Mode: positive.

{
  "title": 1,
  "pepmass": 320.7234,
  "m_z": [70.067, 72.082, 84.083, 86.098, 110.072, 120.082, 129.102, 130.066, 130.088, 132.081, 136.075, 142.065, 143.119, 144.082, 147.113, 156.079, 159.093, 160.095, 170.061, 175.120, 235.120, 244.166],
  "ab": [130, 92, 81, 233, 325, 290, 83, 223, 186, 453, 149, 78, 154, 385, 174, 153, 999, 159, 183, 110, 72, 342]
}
No confident match or formula. Elutes at 3.3 min.

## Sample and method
Species: Mus musculus
Instrument: impact
Study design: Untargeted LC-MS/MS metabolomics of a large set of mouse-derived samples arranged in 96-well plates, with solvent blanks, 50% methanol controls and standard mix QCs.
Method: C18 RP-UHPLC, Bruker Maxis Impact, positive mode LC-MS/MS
Tags: GNPS, Metabolomics, mus musculus
Repository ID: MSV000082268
